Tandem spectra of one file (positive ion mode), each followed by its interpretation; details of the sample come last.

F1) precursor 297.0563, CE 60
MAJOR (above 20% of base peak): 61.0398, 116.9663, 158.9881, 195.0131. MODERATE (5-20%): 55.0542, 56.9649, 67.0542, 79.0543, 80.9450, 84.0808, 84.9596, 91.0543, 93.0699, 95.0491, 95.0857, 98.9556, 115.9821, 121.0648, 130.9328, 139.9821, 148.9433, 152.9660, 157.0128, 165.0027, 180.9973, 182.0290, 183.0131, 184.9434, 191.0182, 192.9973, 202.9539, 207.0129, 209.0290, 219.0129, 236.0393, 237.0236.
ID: Small ions: 95.0857 C7H11+, 93.0699 C7H9+, 91.0543 C7H7+, 79.0543 C6H7+, 67.0542 C5H7+.

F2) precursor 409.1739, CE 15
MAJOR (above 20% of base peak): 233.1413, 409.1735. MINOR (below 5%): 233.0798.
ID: Precursor loses C6H8O6 to 233.1413.

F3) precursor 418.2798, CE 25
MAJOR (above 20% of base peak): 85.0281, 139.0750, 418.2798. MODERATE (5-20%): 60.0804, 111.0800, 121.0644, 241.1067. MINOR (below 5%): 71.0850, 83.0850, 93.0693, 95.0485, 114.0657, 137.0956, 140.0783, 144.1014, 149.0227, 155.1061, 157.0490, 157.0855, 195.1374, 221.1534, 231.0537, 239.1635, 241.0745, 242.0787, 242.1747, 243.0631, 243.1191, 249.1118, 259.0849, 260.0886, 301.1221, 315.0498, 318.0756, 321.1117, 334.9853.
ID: Tentatively the lipid CAR 14:1;O3 (C21H39NO7, [M+H]+). Estimated probability 0.72.

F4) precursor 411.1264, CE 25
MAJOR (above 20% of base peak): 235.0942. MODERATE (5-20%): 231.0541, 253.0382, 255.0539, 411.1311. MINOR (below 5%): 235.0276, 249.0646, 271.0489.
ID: C17H24NaO10+; most likely C17H24O10 as [M+Na]+. No structure assigned. Estimated probability 0.85.

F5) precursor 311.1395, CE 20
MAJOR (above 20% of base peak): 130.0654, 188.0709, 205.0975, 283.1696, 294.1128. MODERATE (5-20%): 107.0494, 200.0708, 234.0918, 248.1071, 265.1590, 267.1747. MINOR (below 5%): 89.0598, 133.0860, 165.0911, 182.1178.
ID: Peaks explained: 294.1128 C18H16NO3+, 130.0654 C9H8N+. [M+H]+ of C18H18N2O3; a weak lead is O=C(O)C(Cc1c[nH]c2ccccc12)NCc1ccc(O)cc1 or something close to it. Estimated probability 0.51.
Structure candidates for C18H18N2O3 [M+H]+, most likely first: O=C(O)C(Cc1c[nH]c2ccccc12)NCc1ccc(O)cc1 (31%); something else (69%)

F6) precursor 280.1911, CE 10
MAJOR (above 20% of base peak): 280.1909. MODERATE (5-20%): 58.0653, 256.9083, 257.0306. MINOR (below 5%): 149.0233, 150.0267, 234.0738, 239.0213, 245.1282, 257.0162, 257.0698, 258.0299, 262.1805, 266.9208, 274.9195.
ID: Main product ions: 149.0233 C8H5O3+, 58.0653 C3H8N+. [M+H]+ of C16H25NO3; a weak lead is Axomadol, COc1cccc(C2(O)CC(O)CCC2CN(C)C)c1 or something close to it. Estimated probability 0.64.
Structure candidates for C16H25NO3 [M+H]+, most likely first: Axomadol, COc1cccc(C2(O)CC(O)CCC2CN(C)C)c1 (45%); COc1cc(C2(O)CCCCC2CN(C)C)ccc1O (3%); something else (52%)

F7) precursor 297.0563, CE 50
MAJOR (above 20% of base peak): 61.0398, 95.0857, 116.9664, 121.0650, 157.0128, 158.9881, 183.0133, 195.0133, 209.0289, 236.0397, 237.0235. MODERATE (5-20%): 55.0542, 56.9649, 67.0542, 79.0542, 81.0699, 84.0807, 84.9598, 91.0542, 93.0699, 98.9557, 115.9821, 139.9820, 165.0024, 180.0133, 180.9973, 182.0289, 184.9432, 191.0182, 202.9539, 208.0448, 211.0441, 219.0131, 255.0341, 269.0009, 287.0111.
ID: Small ions: 95.0857 C7H11+, 93.0699 C7H9+, 91.0542 C7H7+, 84.0807 C5H10N+, 55.0542 C4H7+.

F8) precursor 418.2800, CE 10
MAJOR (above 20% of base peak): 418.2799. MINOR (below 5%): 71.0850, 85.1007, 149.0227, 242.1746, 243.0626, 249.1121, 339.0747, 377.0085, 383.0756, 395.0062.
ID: Composition C21H40NO7+; not identified further. A better scan would help confirm this.

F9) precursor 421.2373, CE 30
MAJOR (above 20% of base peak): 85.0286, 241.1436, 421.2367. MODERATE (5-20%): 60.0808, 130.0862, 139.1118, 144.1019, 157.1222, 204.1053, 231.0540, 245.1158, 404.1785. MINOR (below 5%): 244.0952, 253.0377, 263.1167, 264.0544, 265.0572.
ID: Formula candidates: C19H37N2O6S+ (74% of fragment height). Small ions: 157.1222 C9H17O2+, 144.1019 C7H14NO2+, 139.1118 C9H15O+, 130.0862 C6H12NO2+, 85.0286 C4H5O2+.

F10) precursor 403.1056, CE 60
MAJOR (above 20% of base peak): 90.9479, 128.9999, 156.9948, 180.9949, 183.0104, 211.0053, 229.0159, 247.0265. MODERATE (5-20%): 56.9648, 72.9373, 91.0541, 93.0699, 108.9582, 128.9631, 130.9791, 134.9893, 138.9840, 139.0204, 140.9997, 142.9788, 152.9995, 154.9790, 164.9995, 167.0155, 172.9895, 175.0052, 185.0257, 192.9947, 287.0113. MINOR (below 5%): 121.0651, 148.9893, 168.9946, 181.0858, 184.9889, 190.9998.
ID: Small ions: 93.0699 C7H9+, 91.0541 C7H7+.

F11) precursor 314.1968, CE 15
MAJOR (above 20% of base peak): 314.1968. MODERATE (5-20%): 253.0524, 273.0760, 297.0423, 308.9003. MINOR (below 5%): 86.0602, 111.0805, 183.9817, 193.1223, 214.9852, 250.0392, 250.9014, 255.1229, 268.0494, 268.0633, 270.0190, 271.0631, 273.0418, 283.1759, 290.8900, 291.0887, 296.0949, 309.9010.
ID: Best ion formula, uncertain: C16H28NO5+. A better scan would help confirm this.

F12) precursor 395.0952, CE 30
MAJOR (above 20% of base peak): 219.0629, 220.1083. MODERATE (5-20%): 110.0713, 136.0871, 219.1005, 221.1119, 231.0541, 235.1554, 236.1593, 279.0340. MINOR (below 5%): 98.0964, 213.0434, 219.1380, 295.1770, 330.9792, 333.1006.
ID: Precursor loses C6H8O6 to 219.0629. Small ions: 136.0871 C7H10N3+, 110.0713 C5H8N3+.

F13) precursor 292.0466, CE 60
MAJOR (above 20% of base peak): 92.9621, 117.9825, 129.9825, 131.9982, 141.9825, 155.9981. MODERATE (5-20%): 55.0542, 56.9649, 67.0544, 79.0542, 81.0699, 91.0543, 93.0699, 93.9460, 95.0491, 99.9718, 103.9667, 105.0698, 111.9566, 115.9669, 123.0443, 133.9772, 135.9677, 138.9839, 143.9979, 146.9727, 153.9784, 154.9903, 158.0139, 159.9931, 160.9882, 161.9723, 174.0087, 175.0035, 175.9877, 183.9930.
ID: Small ions: 105.0698 C8H9+, 93.0699 C7H9+, 91.0543 C7H7+, 67.0544 C5H7+, 55.0542 C4H7+.

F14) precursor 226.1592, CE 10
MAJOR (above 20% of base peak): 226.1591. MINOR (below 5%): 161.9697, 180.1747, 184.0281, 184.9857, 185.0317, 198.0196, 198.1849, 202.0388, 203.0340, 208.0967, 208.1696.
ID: Composition C16H20N+; not identified further. A better scan would help confirm this.

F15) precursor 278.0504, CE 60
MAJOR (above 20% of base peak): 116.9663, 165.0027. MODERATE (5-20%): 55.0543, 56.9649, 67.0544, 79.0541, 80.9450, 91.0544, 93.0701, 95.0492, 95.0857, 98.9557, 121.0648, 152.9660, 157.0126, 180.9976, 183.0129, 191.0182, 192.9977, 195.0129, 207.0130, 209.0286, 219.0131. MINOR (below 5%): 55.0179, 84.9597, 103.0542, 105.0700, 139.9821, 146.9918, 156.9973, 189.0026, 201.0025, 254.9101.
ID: Small ions: 67.0544 C5H7+, 55.0543 C4H7+.

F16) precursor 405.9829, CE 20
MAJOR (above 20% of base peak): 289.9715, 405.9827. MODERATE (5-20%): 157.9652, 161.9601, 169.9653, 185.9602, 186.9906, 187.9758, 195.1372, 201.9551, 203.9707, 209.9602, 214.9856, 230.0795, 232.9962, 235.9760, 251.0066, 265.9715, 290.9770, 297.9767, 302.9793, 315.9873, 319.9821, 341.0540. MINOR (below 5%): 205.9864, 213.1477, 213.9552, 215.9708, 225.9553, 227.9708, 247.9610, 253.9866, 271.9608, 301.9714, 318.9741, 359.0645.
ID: Likely inorganic or metal-containing ion. Estimated probability 0.80.

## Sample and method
Study organism: Homo sapiens
Project: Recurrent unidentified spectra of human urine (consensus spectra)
